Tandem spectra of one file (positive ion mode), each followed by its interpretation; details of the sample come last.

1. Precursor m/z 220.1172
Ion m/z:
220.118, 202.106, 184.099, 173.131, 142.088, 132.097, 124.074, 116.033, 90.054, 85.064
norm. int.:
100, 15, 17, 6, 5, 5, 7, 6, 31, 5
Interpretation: Ion formula C9H18NO5+; adduct and structure open. This scan alone may not settle the call. RT = 0.8 min

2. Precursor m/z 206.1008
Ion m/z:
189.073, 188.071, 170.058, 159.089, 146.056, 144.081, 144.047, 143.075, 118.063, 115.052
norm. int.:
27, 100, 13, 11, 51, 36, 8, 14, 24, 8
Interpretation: Small ions: 144.081 C10H10N+. No confident formula. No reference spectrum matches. RT = 1.4 min

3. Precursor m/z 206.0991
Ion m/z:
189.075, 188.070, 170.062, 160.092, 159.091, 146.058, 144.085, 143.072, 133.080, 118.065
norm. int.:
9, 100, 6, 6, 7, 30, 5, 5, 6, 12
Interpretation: Small ions: 118.065 C8H8N+. No confident formula. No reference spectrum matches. RT = 1.4 min

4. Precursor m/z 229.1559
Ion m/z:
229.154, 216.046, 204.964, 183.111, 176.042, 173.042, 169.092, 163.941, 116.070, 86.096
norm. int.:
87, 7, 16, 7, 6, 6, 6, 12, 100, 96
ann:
C11H21N2O3+ precursor, -, -, -, -, -, -, -, C5H10NO2+, C5H12N+
Interpretation: Likely formula C11H20N2O3 ([M+H]+, ion C11H21N2O3+). This scan alone may not settle the call. RT = 1.9 min.
Chance of each structure for C11H20N2O3 [M+H]+: H-Ile-Pro-OH, CCC(C)C(N)C(=O)N1CCCC1C(=O)O, p=15% | Leucylproline, CC(C)CC(N)C(=O)N1CCCC1C(=O)O, p=8% | something else, p=77%

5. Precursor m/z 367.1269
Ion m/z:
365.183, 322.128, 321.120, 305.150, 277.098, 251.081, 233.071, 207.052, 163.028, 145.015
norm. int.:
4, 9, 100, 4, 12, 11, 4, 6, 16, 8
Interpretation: Tentative composition C20H19N2O5+. This scan alone may not settle the call. RT = 2.1 min

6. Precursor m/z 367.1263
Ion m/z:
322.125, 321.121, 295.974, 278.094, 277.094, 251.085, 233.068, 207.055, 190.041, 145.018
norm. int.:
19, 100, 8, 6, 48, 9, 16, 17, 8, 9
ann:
-, C19H17N2O3+ loss of CH2O2, -, -, C14H15NO5+•, -, C12H11NO4+•, C13H7N2O+, -, -
Interpretation: Tentative composition C20H19N2O5+. This scan alone may not settle the call. RT = 2.1 min

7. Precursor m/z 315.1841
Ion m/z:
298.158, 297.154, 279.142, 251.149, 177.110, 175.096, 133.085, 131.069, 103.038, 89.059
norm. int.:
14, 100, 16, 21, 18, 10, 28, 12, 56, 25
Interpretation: Probably not a sample metabolite as such: magnesium adduct ion, MgC15H31O3S+. RT = 2.1 min

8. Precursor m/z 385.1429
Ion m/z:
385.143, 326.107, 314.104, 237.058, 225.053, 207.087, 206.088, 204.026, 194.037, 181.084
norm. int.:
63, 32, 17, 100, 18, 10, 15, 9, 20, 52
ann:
C17H25N2O6S+ precursor, -, C14H20NO5S+ loss of C3H5NO, C12H13O3S+, -, -, -, -, -, -
Interpretation: Tentative composition C17H25N2O6S+. This scan alone may not settle the call. RT = 2.1 min

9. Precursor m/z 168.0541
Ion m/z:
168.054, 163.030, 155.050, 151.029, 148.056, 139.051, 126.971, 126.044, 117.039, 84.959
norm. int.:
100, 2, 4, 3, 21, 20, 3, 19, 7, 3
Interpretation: Losses from the precursor: C2H2O to 126.044. No confident formula. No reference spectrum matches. RT = 2.1 min

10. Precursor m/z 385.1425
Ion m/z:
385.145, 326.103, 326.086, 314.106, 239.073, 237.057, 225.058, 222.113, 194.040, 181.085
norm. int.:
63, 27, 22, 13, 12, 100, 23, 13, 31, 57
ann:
C17H25N2O6S+ precursor, C15H20NO5S+ loss of C2H5NO, -, C14H20NO5S+ loss of C3H5NO, C12H15O3S+, C12H13O3S+, C11H13O3S+, C12H16NO3+, C10H10O2S+•, C10H13O3+
Interpretation: Tentative composition C17H25N2O6S+. This scan alone may not settle the call. RT = 2.1 min

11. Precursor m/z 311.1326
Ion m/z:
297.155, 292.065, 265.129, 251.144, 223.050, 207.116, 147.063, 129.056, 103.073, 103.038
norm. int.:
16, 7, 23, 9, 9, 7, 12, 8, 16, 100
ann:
-, -, C11H21O7+ loss of CH2O2, -, -, -, -, -, -, C4H7O3+
Interpretation: Tentative composition C12H23O9+. RT = 2.2 min

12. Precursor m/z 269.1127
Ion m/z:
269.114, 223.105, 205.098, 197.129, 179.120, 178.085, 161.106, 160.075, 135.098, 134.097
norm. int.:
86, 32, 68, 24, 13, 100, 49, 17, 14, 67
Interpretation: Tentative composition C12H17N2O5+. This scan alone may not settle the call. RT = 2.2 min

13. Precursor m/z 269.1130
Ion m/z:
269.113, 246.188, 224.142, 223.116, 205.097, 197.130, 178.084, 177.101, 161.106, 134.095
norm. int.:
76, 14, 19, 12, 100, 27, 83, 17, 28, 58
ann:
C12H17N2O5+ precursor, -, -, -, C11H13N2O2+ loss of CH2O2 + H2O, -, -, -, C10H13N2+, C9H12N+
Interpretation: Likely formula C12H16N2O5 ([M+H]+, ion C12H17N2O5+). This scan alone may not settle the call. RT = 2.2 min.
Chance of each structure for C12H16N2O5 [M+H]+: NC(CCCCn1c(C=O)ccc1C(=O)O)C(=O)O (in silico), p=17% | something else, p=83%

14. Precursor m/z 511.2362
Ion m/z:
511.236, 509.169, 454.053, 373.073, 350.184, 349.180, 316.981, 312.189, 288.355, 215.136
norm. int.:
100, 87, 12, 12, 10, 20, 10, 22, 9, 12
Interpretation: Tentative composition C20H40NaO13+. Another ion of the same compound would help confirm this. RT = 2.2 min

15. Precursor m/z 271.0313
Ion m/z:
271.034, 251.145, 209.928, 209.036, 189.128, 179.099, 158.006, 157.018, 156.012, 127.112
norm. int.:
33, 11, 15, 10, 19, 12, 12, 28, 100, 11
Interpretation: [M+H]+ of C9H10N4O2S2; best candidate, uncertain: sulfamethizole, Cc1nnc(NS(=O)(=O)c2ccc(N)cc2)s1. RT = 2.4 min

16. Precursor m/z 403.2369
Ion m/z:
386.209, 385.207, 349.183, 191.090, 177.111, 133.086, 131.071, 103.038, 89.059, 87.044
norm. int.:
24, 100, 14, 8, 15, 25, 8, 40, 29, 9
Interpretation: Probably not a sample metabolite as such: magnesium adduct ion, MgC14H36N4O6Na+. RT = 2.5 min

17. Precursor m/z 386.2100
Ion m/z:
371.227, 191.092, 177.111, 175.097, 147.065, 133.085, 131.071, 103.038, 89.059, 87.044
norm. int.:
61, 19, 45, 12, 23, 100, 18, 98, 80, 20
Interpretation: Probably not a sample metabolite as such: magnesium adduct ion, MgC13H34N2O9+. RT = 2.5 min

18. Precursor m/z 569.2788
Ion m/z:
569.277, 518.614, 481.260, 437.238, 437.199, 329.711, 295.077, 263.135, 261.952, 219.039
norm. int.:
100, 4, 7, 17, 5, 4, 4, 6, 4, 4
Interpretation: Losses from the precursor: C5H8O4 to 437.238. No confident formula. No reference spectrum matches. RT = 2.5 min

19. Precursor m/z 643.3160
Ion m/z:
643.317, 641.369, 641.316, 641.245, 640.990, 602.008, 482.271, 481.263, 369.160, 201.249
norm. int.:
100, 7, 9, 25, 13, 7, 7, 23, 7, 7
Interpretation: Tentative composition C26H52NaO16+. This scan alone may not settle the call. RT = 2.6 min

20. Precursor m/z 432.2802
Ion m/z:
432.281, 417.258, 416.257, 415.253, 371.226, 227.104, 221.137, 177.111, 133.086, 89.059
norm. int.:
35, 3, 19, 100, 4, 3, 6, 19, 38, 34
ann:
C18H42NO10+ precursor, -, -, C18H39O10+ loss of NH3, -, -, C10H21O5+ (*CCOCCOCCOCCOCCO), C8H17O4+ (*CCOCCOCCOCCO), C6H13O3+ (*CCOCCOCCO), C4H9O2+ (*CCOCCO)
Interpretation: [M+NH4]+ of C18H38O10, probably Nonaethylene glycol, OCCOCCOCCOCCOCCOCCOCCOCCOCCO. Class: Organooxygen compounds. RT = 2.6 min.
Chance of each structure for C18H38O10 [M+NH4]+: Nonaethylene glycol, OCCOCCOCCOCCOCCOCCOCCOCCOCCO, p=87% | something else, p=13%

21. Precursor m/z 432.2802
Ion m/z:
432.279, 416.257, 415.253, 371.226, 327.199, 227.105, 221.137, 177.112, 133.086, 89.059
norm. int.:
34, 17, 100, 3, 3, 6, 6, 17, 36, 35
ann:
C18H42NO10+ precursor, -, C18H39O10+ loss of NH3, -, -, -, C10H21O5+ (*CCOCCOCCOCCOCCO), C8H17O4+ (*CCOCCOCCOCCO), C6H13O3+ (*CCOCCOCCO), C4H9O2+ (*CCOCCO)
Interpretation: [M+NH4]+ of C18H38O10, probably Nonaethylene glycol, OCCOCCOCCOCCOCCOCCOCCOCCOCCO. Class: Organooxygen compounds. RT = 2.6 min.
Chance of each structure for C18H38O10 [M+NH4]+: Nonaethylene glycol, OCCOCCOCCOCCOCCOCCOCCOCCOCCO, p=87% | something else, p=13%

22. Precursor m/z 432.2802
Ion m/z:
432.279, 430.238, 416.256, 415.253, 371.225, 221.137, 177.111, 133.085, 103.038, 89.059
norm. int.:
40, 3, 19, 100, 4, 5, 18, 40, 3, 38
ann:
C18H42NO10+ precursor, -, -, C18H39O10+ loss of NH3, -, C10H21O5+ (*CCOCCOCCOCCOCCO), C8H17O4+ (*CCOCCOCCOCCO), C6H13O3+ (*CCOCCOCCO), -, C4H9O2+ (*CCOCCO)
Interpretation: [M+NH4]+ of C18H38O10, probably Nonaethylene glycol, OCCOCCOCCOCCOCCOCCOCCOCCOCCO. Class: Organooxygen compounds. RT = 2.6 min.
Chance of each structure for C18H38O10 [M+NH4]+: Nonaethylene glycol, OCCOCCOCCOCCOCCOCCOCCOCCOCCO, p=87% | something else, p=13%

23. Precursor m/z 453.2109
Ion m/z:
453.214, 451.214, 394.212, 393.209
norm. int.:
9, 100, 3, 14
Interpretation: Tentative composition C18H38KO10+. Another ion of the same compound would help confirm this. Much of the strong signal is not assigned to this ion. RT = 2.6 min

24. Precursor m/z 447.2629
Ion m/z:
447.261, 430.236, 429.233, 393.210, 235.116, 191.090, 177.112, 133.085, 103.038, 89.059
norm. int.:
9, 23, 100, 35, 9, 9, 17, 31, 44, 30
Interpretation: Small ions: 103.038 C4H7O3+, 89.059 C4H9O2+. No confident formula. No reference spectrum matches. RT = 2.6 min

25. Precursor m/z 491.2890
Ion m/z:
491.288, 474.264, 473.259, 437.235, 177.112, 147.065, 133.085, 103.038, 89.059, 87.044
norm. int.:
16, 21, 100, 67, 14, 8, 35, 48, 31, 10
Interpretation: Tentative composition C28H44O5P+. The call may need more than this one scan. RT = 2.7 min

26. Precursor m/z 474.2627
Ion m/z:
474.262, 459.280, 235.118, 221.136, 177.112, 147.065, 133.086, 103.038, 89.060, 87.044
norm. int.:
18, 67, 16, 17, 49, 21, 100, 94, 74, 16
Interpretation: Small ions: 103.038 C4H7O3+, 89.060 C4H9O2+, 87.044 C4H7O2+. Tentative formulas, best first: C23H41NO7P+ (score 0.36, explains 82%). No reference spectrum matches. RT = 2.7 min

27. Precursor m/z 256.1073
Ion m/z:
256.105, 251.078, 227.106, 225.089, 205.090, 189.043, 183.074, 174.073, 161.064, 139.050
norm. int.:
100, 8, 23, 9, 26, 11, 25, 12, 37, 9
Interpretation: No confident formula. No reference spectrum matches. RT = 2.7 min

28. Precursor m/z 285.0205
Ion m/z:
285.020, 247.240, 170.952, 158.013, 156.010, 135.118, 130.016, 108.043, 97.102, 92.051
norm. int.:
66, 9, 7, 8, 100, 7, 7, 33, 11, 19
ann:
C10H10ClN4O2S+ precursor, -, C4ClN4S+, -, C4H4N4OS+•, -, C4H5ClN3+, C6H6NO+, -, -
Interpretation: [M+H]+ of C10H9ClN4O2S; probably Sulfachloropyridazine, Nc1ccc(S(=O)(=O)Nc2ccc(Cl)nn2)cc1 or a near isomer. Class: Benzene and substituted derivatives. This scan alone may not settle the call. RT = 2.8 min.
Chance of each structure for C10H9ClN4O2S [M+H]+: Sulfaclozine, Nc1ccc(S(=O)(=O)Nc2cncc(Cl)n2)cc1, p=30% | Sulfachloropyridazine, Nc1ccc(S(=O)(=O)Nc2ccc(Cl)nn2)cc1, p=23% | sulfachlorpyrazine, Nc1ccc(S(=O)(=O)Nc2cnc(Cl)cn2)cc1, p=3% | something else, p=44%

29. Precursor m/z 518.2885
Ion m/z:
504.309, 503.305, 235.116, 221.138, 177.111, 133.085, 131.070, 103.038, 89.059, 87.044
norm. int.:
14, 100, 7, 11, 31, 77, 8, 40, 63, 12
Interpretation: Small ions: 103.038 C4H7O3+, 89.059 C4H9O2+, 87.044 C4H7O2+. No confident formula. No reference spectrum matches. RT = 2.8 min

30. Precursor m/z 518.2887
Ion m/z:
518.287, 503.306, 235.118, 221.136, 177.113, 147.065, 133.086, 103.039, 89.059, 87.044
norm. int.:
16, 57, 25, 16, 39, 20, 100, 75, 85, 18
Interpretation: Small ions: 103.039 C4H7O3+, 89.059 C4H9O2+, 87.044 C4H7O2+. No confident formula. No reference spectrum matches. RT = 2.8 min

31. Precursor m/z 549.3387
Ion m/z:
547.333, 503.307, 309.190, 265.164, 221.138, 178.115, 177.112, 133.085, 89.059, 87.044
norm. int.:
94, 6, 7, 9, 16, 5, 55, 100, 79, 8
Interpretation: Small ions: 89.059 C4H9O2+, 87.044 C4H7O2+. No confident formula. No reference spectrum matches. RT = 2.9 min

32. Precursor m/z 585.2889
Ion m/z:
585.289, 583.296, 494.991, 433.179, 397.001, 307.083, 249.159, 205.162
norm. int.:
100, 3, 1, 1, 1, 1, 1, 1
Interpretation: Tentative composition C24H50KO13+. This scan alone may not settle the call. RT = 2.9 min

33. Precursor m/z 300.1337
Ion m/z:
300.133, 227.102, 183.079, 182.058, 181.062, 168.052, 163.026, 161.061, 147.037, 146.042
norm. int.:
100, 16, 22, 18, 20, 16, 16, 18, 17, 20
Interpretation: Tentative composition C16H18N3O3+. This scan alone may not settle the call. RT = 2.9 min

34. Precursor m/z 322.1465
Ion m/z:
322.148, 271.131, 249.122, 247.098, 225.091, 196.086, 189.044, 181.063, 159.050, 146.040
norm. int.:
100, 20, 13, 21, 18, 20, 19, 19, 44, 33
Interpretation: No confident formula. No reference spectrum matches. RT = 3.0 min

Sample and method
Organism or sample type: Homo sapiens
Instrument: maXis
Study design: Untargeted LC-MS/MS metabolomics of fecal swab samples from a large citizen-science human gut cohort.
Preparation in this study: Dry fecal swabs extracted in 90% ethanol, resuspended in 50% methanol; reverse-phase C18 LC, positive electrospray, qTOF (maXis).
Clinical group: unhealthy (not otherwise specified)
Extract: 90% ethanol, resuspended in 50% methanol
Material: feces
Study: AmericanGut3K dataset
Keywords: Fecal
